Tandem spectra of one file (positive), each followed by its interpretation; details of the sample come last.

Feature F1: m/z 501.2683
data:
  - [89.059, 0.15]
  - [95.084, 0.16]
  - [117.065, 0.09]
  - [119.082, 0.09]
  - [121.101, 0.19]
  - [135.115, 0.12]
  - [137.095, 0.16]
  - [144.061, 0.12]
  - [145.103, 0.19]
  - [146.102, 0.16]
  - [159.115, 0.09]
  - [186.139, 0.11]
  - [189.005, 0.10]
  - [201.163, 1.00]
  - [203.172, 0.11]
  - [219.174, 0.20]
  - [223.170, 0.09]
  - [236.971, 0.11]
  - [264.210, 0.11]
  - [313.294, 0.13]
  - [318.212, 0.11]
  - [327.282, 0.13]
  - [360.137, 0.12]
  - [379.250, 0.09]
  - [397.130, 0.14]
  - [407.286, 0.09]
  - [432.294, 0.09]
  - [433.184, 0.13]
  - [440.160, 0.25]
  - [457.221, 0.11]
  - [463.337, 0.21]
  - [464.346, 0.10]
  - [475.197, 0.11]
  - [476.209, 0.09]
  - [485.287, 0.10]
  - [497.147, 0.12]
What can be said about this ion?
Best ion formula, uncertain: C25H41O10+. Much of the strong signal is not assigned to this ion. It comes off at 336 s.

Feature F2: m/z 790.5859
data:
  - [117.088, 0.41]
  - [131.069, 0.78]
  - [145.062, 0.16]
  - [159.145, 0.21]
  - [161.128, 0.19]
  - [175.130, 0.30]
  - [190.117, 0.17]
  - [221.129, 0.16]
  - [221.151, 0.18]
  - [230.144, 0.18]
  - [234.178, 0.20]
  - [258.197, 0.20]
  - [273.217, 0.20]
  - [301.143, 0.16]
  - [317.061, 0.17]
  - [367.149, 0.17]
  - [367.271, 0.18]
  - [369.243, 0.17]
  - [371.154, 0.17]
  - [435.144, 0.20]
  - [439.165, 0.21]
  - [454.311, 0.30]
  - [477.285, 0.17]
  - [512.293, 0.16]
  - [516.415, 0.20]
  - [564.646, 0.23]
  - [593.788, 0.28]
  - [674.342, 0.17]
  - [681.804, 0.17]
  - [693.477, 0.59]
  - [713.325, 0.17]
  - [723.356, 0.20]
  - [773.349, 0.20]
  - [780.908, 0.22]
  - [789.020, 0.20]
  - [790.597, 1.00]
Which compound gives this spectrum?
Best ion formula, uncertain: C39H84NO14+. This scan alone may not settle the call. Much of the strong signal is not assigned to this ion. It comes off at 348 s.

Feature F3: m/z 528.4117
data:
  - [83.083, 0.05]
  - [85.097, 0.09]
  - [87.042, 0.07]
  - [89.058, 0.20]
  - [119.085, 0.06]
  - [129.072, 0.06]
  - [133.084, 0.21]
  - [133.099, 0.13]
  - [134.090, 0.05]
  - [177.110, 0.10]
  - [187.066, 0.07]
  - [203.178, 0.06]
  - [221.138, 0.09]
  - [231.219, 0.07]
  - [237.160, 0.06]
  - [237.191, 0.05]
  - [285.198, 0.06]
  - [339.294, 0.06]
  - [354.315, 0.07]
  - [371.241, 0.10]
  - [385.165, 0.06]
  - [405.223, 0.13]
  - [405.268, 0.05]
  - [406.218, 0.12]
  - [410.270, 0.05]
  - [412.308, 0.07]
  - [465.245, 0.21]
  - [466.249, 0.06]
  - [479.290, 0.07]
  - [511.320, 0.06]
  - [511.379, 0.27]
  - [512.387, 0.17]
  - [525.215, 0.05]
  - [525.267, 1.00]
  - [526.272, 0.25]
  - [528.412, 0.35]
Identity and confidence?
Ion formula C26H58NO9+; adduct and structure open. This scan alone may not settle the call. Much of the strong signal is not assigned to this ion. It comes off at 354 s.

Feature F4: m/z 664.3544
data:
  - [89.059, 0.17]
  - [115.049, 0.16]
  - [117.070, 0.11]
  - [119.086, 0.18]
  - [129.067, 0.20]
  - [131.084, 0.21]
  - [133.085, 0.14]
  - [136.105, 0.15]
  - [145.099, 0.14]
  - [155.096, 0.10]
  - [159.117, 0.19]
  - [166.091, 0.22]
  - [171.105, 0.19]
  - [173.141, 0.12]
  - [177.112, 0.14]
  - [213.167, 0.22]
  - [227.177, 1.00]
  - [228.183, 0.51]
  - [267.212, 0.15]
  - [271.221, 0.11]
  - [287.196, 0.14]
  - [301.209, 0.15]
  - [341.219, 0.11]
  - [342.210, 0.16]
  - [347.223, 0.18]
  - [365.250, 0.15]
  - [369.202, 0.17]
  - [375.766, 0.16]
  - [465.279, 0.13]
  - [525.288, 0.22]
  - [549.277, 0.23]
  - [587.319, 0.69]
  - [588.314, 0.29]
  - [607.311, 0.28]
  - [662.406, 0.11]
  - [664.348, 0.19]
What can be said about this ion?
Best ion formula, uncertain: C31H54NO14+. This ion alone may not settle the call. It comes off at 345 s.

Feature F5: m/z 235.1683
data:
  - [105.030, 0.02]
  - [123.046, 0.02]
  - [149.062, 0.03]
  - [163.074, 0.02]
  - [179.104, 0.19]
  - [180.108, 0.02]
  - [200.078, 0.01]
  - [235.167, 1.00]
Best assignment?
Ion formula C15H23O2+; adduct and structure open. This scan alone may not settle the call. It comes off at 353 s.

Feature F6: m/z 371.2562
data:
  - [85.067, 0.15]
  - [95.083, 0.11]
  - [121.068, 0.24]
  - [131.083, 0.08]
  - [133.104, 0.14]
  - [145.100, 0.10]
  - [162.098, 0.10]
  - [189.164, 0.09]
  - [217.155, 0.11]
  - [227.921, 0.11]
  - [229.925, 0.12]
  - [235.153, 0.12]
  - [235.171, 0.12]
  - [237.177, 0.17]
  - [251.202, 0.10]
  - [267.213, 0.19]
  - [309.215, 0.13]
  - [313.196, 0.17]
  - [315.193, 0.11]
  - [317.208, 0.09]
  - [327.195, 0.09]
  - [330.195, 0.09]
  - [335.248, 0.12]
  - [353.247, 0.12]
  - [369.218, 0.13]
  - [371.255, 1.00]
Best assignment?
Ion formula C24H35O3+; adduct and structure open. This scan alone may not settle the call. It comes off at 346 s.

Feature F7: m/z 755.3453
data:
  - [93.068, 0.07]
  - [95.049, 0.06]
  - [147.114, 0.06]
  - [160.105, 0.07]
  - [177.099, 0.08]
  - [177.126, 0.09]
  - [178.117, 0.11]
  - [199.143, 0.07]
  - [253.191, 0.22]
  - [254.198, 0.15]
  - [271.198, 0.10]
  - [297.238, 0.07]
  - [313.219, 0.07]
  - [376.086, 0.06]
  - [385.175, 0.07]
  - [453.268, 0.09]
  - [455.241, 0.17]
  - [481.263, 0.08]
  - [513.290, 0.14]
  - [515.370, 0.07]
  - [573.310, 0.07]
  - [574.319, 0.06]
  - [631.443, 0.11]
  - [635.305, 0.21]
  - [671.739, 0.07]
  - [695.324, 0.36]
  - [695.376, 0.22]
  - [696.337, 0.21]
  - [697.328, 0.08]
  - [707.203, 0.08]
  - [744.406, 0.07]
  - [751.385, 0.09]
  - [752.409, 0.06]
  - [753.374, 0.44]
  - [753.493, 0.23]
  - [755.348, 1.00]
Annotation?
Best ion formula, uncertain: C35H56NaO16+. This ion alone may not settle the call. It comes off at 355 s.

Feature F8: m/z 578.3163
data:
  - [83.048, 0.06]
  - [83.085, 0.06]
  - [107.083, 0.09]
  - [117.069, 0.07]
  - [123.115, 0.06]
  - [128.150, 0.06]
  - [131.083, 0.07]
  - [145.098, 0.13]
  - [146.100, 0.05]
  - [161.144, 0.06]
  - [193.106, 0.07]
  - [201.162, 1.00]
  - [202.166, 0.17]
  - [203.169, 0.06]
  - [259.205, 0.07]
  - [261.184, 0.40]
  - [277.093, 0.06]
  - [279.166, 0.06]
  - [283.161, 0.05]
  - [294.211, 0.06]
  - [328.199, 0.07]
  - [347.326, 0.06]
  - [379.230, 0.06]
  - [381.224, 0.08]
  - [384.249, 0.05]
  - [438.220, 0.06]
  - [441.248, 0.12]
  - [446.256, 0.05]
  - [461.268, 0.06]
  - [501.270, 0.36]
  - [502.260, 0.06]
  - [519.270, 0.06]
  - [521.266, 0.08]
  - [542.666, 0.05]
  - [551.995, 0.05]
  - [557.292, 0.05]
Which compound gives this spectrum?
Best ion formula, uncertain: C27H48NO12+. This scan alone may not settle the call. Much of the strong signal is not assigned to this ion. It comes off at 336 s.

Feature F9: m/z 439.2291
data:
  - [93.069, 0.01, "C7H9+"]
  - [102.065, 0.02]
  - [121.088, 0.01]
  - [121.101, 0.02, "C9H13+"]
  - [149.131, 0.03]
  - [157.098, 0.02]
  - [177.116, 0.01]
  - [177.164, 0.11, "C13H21+"]
  - [194.167, 0.01]
  - [195.170, 0.01]
  - [201.161, 0.01]
  - [207.177, 0.02]
  - [208.110, 0.01]
  - [229.133, 0.01]
  - [229.156, 0.01, "C14H22NaO+"]
  - [231.068, 0.02]
  - [234.230, 0.01]
  - [263.201, 0.01, "C17H27O2+ loss of C4H9NaO6"]
  - [268.255, 0.01]
  - [295.240, 0.01]
  - [306.196, 0.02]
  - [319.188, 0.11]
  - [320.190, 0.03]
  - [352.353, 0.01]
  - [375.235, 0.01]
  - [377.225, 0.03]
  - [378.223, 0.02]
  - [379.207, 0.21, "C19H32NaO6+ loss of C2H4O2"]
  - [380.210, 0.02]
  - [381.236, 0.02]
  - [397.151, 0.01]
  - [419.265, 0.01]
  - [423.336, 0.02]
  - [437.204, 0.02]
  - [437.247, 0.07]
  - [439.231, 1.00, "precursor"]
Identity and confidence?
Ion formula C21H36NaO8+; adduct and structure open. This scan alone may not settle the call. (p = 0.92). It comes off at 341 s.

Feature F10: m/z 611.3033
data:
  - [87.044, 0.05, "C4H7O2+"]
  - [109.096, 0.04]
  - [115.060, 0.03]
  - [117.069, 0.03, "C9H9+"]
  - [119.082, 0.03]
  - [133.082, 0.03]
  - [133.101, 0.03, "C10H13+"]
  - [134.104, 0.03]
  - [146.105, 0.03]
  - [147.082, 0.04]
  - [147.116, 0.03, "C11H15+"]
  - [163.059, 0.02, "C6H11O5+"]
  - [163.106, 0.03]
  - [173.128, 0.02]
  - [175.144, 0.04]
  - [215.178, 0.02, "C16H23+"]
  - [229.193, 0.08]
  - [247.211, 0.03]
  - [311.198, 0.03, "C19H28NaO2+"]
  - [350.235, 0.03]
  - [431.206, 0.03]
  - [431.239, 0.12, "C23H36NaO6+ loss of C6H12O6"]
  - [432.239, 0.03]
  - [432.270, 0.03]
  - [458.225, 0.04]
  - [489.261, 0.04]
  - [490.286, 0.03]
  - [491.260, 0.12]
  - [549.302, 0.05, "C28H46NaO9+ loss of CH2O3"]
  - [550.306, 0.04]
  - [551.281, 0.35, "C27H44NaO10+ loss of C2H4O2"]
  - [552.290, 0.12]
  - [553.287, 0.03]
  - [609.287, 0.05]
  - [609.328, 0.17]
  - [611.305, 1.00, "precursor"]
Which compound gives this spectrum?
Best ion formula, uncertain: C29H48NaO12+. (p = 0.58). It comes off at 357 s.

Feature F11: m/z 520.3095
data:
  - [79.055, 0.10, "C6H7+"]
  - [86.878, 0.07]
  - [89.054, 0.07]
  - [91.054, 0.13, "C7H7+"]
  - [93.068, 0.17]
  - [95.085, 0.13, "C7H11+"]
  - [119.078, 0.07]
  - [122.108, 0.07]
  - [133.096, 0.16]
  - [135.120, 0.08]
  - [147.115, 0.10]
  - [149.131, 0.08, "C11H17+"]
  - [159.111, 0.07]
  - [161.092, 0.07]
  - [161.131, 0.11]
  - [162.136, 0.10]
  - [175.149, 0.13]
  - [185.127, 0.09]
  - [203.179, 1.00, "C15H23+"]
  - [261.214, 0.07]
  - [263.201, 0.15, "C17H27O2+"]
  - [285.180, 0.08]
  - [323.229, 0.20]
  - [324.222, 0.11]
  - [381.265, 0.07]
  - [383.246, 0.20, "C24H33NO3+•"]
  - [403.241, 0.13]
  - [431.166, 0.10]
  - [441.254, 0.10]
  - [441.280, 0.11]
  - [443.263, 0.33, "C23H39O8+ loss of C2H7NO2"]
  - [444.263, 0.07]
  - [453.223, 0.07]
  - [463.265, 0.09]
  - [518.338, 0.08]
  - [520.314, 0.08, "precursor"]
Annotation?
Ion formula C25H46NO10+; adduct and structure open. This scan alone may not settle the call. (p = 0.92). It comes off at 349 s.

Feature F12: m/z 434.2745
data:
  - [79.053, 0.10]
  - [81.067, 0.09]
  - [85.063, 0.08]
  - [93.068, 0.15]
  - [95.082, 0.32]
  - [99.077, 0.10]
  - [102.099, 0.10]
  - [121.101, 0.17, "C9H13+"]
  - [133.084, 0.09]
  - [136.117, 0.09]
  - [149.130, 0.11]
  - [177.163, 1.00, "C13H21+"]
  - [178.167, 0.10]
  - [179.137, 0.11]
  - [217.188, 0.09]
  - [219.208, 0.15]
  - [225.128, 0.10, "C16H17O+"]
  - [237.181, 0.15]
  - [238.185, 0.10]
  - [291.156, 0.09]
  - [295.211, 0.11, "C14H31O6+ loss of C7H9NO2"]
  - [297.156, 0.09]
  - [297.205, 0.98, "C17H29O4+ loss of C4H11NO4"]
  - [298.203, 0.08]
  - [299.204, 0.12]
  - [319.102, 0.09]
  - [337.095, 0.11]
  - [355.244, 0.09]
  - [357.163, 0.08]
  - [357.224, 0.58]
  - [358.235, 0.19]
  - [359.230, 0.12]
  - [377.185, 0.07]
  - [395.318, 0.09]
  - [396.174, 0.08]
  - [397.175, 0.08]
Annotation?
Likely formula C21H36O8 ([M+NH4]+, ion C21H40NO8+). This scan alone may not settle the call. (p = 0.91). It comes off at 341 s.
Possible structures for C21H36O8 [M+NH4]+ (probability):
0.18 [7-acetyloxy-4,4-bis(3-acetyloxypropyl)heptyl] acetate, CC(=O)OCCCC(CCCOC(C)=O)(CCCOC(C)=O)CCCOC(C)=O
0.03 [(2S,3S,4R)-2,3,4-triacetyloxytridecyl] acetate, CCCCCCCCCC(OC(C)=O)C(OC(C)=O)C(COC(C)=O)OC(C)=O
0.79 other

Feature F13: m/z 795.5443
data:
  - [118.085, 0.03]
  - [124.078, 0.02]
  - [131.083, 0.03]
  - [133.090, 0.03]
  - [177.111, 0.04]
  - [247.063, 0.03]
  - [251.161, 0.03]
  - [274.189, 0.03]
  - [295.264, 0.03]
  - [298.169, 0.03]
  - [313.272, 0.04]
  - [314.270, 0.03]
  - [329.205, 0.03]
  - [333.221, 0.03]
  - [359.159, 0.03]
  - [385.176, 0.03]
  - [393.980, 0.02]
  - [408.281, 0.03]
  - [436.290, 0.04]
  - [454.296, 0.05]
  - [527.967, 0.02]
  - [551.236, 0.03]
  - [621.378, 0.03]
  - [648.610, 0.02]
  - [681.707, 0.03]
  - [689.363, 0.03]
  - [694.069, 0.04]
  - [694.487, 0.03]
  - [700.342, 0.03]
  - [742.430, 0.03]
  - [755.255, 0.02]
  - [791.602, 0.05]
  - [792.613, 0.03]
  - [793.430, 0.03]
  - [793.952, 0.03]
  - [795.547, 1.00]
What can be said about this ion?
Best ion formula, uncertain: C39H80NaO14+. This ion alone may not settle the call. It comes off at 347 s.

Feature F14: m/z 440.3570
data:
  - [89.058, 0.23]
  - [94.069, 0.06]
  - [95.083, 0.07]
  - [129.047, 0.05]
  - [133.083, 0.22]
  - [134.085, 0.05]
  - [163.143, 0.06]
  - [164.111, 0.05]
  - [177.112, 0.17]
  - [177.152, 0.05]
  - [178.163, 0.05]
  - [203.177, 0.15]
  - [239.143, 0.05]
  - [265.173, 0.05]
  - [269.105, 0.05]
  - [273.234, 0.05]
  - [283.173, 0.77, "C12H27O7+ loss of C10H23N"]
  - [284.176, 0.17]
  - [315.187, 0.07]
  - [319.190, 0.06]
  - [323.220, 0.08]
  - [331.187, 0.06]
  - [355.263, 0.07]
  - [362.721, 0.07]
  - [378.234, 0.05]
  - [379.206, 0.13]
  - [383.936, 0.06]
  - [410.107, 0.05]
  - [423.333, 1.00, "C22H47O7+ loss of NH3"]
  - [424.337, 0.23]
  - [425.340, 0.06]
  - [428.769, 0.05]
  - [429.236, 0.05]
  - [431.412, 0.06]
  - [438.252, 0.11]
  - [440.356, 0.51, "precursor"]
Identity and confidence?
Likely formula C22H46O7 ([M+NH4]+, ion C22H50NO7+). Class: Organooxygen compounds. This scan alone may not settle the call. (p = 0.92). It comes off at 351 s.
Possible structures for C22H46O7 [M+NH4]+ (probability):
0.37 CCCCCCCCCCOCCOCCOCCOCCOCCOCCO
0.04 CCCCCCCCC(C)OCCOCCOCCOCCOCCOCCO (in silico)
0.04 CCCCCC(CCC)COCCOCCOCCOCCOCCOCCO
0.55 other

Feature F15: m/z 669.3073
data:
  - [89.058, 0.12]
  - [115.049, 0.04]
  - [124.080, 0.08]
  - [129.098, 0.05]
  - [133.086, 0.11, "C6H13O3+"]
  - [134.087, 0.04]
  - [145.101, 0.07, "C11H13+"]
  - [161.092, 0.05]
  - [172.122, 0.05]
  - [178.126, 0.05]
  - [179.032, 0.04, "C9H7O4+"]
  - [189.107, 0.05]
  - [221.137, 0.07, "C10H21O5+"]
  - [227.179, 0.32, "C17H23+"]
  - [228.181, 0.12]
  - [281.138, 0.07, "C15H21O5+"]
  - [327.199, 0.10, "C14H31O8+"]
  - [331.209, 0.06]
  - [382.916, 0.05]
  - [427.247, 0.04, "C24H36NaO5+"]
  - [438.217, 0.04]
  - [469.266, 0.06, "C21H41O11+"]
  - [487.268, 0.05]
  - [489.237, 0.05]
  - [547.273, 0.08]
  - [549.272, 0.15, "C29H41O10+ loss of C2H9NaO4"]
  - [602.410, 0.05]
  - [607.307, 0.05, "C30H48NaO11+ loss of CH2O3"]
  - [608.311, 0.05]
  - [609.290, 0.33]
  - [610.302, 0.07]
  - [613.348, 0.05]
  - [617.246, 0.04]
  - [666.330, 0.04]
  - [667.329, 0.29]
  - [669.308, 1.00, "precursor"]
Which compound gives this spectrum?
Best ion formula, uncertain: C31H50NaO14+. This scan alone may not settle the call. (p = 0.79). It comes off at 343 s.

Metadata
Organism: Homo sapiens
Acquired on: maXis
Study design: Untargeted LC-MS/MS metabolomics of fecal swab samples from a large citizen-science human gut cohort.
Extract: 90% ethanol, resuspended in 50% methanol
Material: feces
Clinical group: unhealthy (not otherwise specified)
Data set: AmericanGut3K dataset
Tags: Fecal
